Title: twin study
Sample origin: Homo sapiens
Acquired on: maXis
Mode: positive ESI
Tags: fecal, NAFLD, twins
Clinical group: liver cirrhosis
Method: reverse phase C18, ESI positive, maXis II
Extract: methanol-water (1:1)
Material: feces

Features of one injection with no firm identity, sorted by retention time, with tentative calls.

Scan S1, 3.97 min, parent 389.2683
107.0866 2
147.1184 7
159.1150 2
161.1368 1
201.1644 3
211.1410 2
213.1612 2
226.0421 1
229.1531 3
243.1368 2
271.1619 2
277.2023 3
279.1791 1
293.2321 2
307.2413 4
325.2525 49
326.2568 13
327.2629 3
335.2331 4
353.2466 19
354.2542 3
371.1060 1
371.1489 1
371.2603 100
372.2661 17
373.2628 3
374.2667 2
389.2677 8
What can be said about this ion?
The ion is C24H37O4+. A better scan would help confirm this.

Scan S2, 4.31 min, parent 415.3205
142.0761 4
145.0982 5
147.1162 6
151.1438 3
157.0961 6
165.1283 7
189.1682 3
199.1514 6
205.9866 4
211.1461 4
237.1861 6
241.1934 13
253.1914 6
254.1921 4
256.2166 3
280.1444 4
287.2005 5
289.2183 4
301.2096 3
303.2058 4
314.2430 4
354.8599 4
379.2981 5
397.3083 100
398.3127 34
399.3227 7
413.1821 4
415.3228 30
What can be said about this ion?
Best ion formula, uncertain: C27H43O3+. A better scan would help confirm this.
Peak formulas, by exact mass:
  147.1162 C11H15+
  241.1934 C18H25+
  287.2005 C19H27O2+
  379.2981 C27H39O+ loss of 2 H2O
  397.3083 C27H41O2+ loss of H2O
  415.3228 C27H43O3+ (precursor)

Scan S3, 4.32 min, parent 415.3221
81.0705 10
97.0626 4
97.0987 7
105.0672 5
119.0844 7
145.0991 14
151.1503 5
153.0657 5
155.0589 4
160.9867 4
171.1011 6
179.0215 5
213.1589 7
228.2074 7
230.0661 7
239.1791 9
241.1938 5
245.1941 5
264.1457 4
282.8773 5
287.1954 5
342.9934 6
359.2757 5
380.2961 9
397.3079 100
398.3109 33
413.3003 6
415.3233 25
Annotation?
Best ion formula, uncertain: C27H43O3+.
Peak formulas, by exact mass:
  81.0705 C6H9+
  119.0844 C9H11+
  171.1011 C9H15O3+
  239.1791 C18H23+
  241.1938 C18H25+
  397.3079 C27H41O2+ loss of H2O
  415.3233 C27H43O3+ (precursor)

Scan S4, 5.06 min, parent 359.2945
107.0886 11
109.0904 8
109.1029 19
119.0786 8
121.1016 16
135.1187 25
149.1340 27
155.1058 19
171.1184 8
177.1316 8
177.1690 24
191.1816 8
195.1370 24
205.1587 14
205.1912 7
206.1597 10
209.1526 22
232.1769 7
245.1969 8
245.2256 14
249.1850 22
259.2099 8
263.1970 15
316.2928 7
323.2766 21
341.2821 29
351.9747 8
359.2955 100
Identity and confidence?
[M+H-H2O]+ of C24H40O3; a weak lead is Lithocholic acid, CC(CCC(=O)O)C1CCC2C3CCC4CC(O)CCC4(C)C3CCC12C or something close to it.

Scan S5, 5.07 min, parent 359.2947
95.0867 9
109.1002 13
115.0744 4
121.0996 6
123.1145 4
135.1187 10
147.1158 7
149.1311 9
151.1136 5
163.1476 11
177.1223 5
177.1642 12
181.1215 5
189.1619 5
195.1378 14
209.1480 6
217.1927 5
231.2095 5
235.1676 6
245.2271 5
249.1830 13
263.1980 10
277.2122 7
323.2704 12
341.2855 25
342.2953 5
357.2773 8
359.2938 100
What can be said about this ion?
The ion is C24H39O2+. Class: Steroids and steroid derivatives.
Peak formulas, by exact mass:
  109.1002 C8H13+
  115.0744 C6H11O2+
  147.1158 C11H15+
  149.1311 C11H17+
  163.1476 C12H19+
  177.1642 C13H21+
  181.1215 C11H17O2+
  189.1619 C14H21+
  195.1378 C12H19O2+
  231.2095 C17H27+
  235.1676 C15H23O2+
  245.2271 C18H29+
  249.1830 C16H25O2+
  263.1980 C17H27O2+ loss of C7H12
  323.2704 C24H35+ loss of 2 H2O
  359.2938 C24H39O2+ (precursor)

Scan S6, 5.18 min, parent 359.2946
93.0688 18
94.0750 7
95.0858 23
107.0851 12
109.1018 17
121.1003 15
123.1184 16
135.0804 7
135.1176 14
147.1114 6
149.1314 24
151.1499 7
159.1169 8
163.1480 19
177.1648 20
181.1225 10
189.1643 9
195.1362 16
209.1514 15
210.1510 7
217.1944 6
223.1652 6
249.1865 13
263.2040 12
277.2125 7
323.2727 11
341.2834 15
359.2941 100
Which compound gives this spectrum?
[M+H-H2O]+ of C24H40O3; a weak lead is Lithocholic acid, CC(CCC(=O)O)C1CCC2C3CCC4CC(O)CCC4(C)C3CCC12C or something close to it.
Ranked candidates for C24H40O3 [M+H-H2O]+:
  CC(CCC(=O)O)C1CCC2C3CCC4CCCC(O)C4(C)C3CCC12C (6%)
  CC(CCC1CCC2C3C(O)CC4CCCCC4(C)C3CCC12C)C(=O)O (6%)
  Lithocholic acid, CC(CCC(=O)O)C1CCC2C3CCC4CC(O)CCC4(C)C3CCC12C (5%)
  CC(CCC1CCC2C3CCC4CC(O)CCC4(C)C3CCC12C)C(=O)O (5%)
  something else (78%)
Peak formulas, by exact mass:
  93.0688 C7H9+
  95.0858 C7H11+
  107.0851 C8H11+
  109.1018 C8H13+
  121.1003 C9H13+
  135.0804 C9H11O+
  149.1314 C11H17+
  159.1169 C12H15+
  163.1480 C12H19+
  181.1225 C11H17O2+
  189.1643 C14H21+
  195.1362 C12H19O2+
  217.1944 C16H25+
  323.2727 C24H35+ loss of 2 H2O
  341.2834 C24H37O+ loss of H2O
  359.2941 C24H39O2+ (precursor)

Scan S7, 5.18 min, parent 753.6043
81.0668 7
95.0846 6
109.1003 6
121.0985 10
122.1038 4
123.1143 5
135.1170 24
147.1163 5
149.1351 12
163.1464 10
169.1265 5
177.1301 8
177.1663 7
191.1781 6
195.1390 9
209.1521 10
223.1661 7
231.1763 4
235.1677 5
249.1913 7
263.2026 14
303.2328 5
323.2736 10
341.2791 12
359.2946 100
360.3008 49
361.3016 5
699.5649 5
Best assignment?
The ion is C48H81O6+. A better scan would help confirm this.
Peak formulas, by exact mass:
  95.0846 C7H11+
  109.1003 C8H13+
  135.1170 C10H15+
  147.1163 C11H15+
  191.1781 C14H23+
  209.1521 C13H21O2+
  235.1677 C15H23O2+
  323.2736 C24H35+
  359.2946 C24H39O2+
  699.5649 C48H75O3+ loss of 3 H2O

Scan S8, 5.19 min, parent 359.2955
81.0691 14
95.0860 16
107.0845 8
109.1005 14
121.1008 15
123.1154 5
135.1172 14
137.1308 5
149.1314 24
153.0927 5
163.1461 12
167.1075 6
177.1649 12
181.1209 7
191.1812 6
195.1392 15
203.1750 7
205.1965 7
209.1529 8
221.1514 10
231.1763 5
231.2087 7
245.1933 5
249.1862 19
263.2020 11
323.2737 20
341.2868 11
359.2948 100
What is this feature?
Tentatively Lithocholic acid, CC(CCC(=O)O)C1CCC2C3CCC4CC(O)CCC4(C)C3CCC12C (C24H40O3, [M+H-H2O]+). Class: Steroids and steroid derivatives.
Ranked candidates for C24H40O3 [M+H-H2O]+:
  Lithocholic acid, CC(CCC(=O)O)C1CCC2C3CCC4CC(O)CCC4(C)C3CCC12C (51%)
  CC(CCC(=O)O)C1CCC2C3CCC4(O)CCCCC4(C)C3CCC12C (4%)
  CC(CCC(=O)O)C1CCC2C3CCC4CCCC(O)C4(C)C3CCC12C (4%)
  something else (41%)
Peak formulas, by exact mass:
  81.0691 C6H9+
  95.0860 C7H11+
  107.0845 C8H11+
  109.1005 C8H13+
  121.1008 C9H13+
  123.1154 C9H15+
  135.1172 C10H15+
  149.1314 C11H17+
  181.1209 C11H17O2+
  209.1529 C13H21O2+
  221.1514 C14H21O2+
  231.2087 C17H27+
  323.2737 C24H35+ loss of 2 H2O
  359.2948 C24H39O2+ (precursor)

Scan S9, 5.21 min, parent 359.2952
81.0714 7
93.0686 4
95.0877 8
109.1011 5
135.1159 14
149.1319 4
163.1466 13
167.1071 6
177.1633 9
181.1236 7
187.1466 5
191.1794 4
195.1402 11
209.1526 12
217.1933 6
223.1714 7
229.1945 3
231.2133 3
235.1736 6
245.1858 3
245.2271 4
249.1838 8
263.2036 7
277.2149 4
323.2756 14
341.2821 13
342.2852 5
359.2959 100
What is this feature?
Small ions: 167.1071 C10H15O2+, 149.1319 C11H17+, 135.1159 C10H15+, 109.1011 C8H13+.

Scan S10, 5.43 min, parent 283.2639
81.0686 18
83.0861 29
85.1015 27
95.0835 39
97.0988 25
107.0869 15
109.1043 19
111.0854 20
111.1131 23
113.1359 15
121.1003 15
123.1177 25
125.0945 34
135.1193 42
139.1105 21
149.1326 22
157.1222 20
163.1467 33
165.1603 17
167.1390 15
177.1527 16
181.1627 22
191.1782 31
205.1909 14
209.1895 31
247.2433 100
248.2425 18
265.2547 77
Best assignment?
The ion is C18H35O2+.

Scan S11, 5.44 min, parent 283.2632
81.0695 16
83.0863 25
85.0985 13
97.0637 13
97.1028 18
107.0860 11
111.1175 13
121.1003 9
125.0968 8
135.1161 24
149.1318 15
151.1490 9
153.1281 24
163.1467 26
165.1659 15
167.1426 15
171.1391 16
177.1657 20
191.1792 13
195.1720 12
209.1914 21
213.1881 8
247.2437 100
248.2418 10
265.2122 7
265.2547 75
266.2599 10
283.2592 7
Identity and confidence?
The ion is C18H35O2+. A better scan would help confirm this.

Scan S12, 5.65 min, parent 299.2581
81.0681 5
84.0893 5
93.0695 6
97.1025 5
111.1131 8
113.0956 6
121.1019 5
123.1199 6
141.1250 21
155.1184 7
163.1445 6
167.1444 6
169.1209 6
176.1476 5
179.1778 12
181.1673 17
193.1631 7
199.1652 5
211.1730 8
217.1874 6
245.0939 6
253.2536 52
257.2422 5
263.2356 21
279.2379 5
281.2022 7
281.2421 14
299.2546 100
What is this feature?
Losses from the precursor: 2 H2O to 263.2356. Small ions: 93.0695 C7H9+.

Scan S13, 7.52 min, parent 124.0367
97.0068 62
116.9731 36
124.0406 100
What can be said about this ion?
Best ion formula, uncertain: C6H6NO2+.

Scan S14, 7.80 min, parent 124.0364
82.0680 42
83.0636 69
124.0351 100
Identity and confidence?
Best ion formula, uncertain: C4H7NNaO2+. A better scan would help confirm this.

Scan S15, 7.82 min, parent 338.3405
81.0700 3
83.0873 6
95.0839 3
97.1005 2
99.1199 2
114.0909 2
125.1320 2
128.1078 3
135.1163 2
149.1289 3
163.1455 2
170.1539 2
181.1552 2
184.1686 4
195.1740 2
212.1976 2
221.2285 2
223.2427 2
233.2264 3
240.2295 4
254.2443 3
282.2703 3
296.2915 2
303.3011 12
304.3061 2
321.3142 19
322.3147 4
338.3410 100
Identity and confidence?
The ion is C22H44NO+. A better scan would help confirm this.

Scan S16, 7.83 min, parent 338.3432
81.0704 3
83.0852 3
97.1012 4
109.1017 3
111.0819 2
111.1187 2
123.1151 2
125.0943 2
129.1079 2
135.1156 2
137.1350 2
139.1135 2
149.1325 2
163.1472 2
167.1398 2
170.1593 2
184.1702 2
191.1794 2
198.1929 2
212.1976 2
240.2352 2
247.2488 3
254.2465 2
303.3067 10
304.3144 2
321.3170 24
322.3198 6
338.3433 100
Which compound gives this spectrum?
Losses from the precursor: NH3 to 321.3170, H2O + NH3 to 303.3067. Small ions: 135.1156 C10H15+, 109.1017 C8H13+, 97.1012 C7H13+, 83.0852 C6H11+, 81.0704 C6H9+.

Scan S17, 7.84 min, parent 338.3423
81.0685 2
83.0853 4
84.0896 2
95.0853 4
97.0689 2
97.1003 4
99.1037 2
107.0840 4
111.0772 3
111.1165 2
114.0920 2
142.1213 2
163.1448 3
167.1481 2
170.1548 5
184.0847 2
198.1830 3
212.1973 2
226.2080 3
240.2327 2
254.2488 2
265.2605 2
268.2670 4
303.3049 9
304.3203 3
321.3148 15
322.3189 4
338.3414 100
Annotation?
Likely the lipid FA 22:1 amide (C22H43NO, [M+H]+).
Peak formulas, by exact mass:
  81.0685 C6H9+
  83.0853 C6H11+
  95.0853 C7H11+
  97.1003 C7H13+
  111.1165 C8H15+
  142.1213 C8H16NO+
  240.2327 C15H30NO+ loss of C7H14
  303.3049 C22H39+ loss of H2O + NH3
  321.3148 C22H41O+ loss of NH3
  338.3414 C22H44NO+ (precursor)

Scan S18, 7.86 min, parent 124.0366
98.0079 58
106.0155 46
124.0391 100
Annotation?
Best ion formula, uncertain: C4H7NNaO2+. A better scan would help confirm this.

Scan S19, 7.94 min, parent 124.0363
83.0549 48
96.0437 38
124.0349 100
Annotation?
Best ion formula, uncertain: C4H7NNaO2+. A better scan would help confirm this.
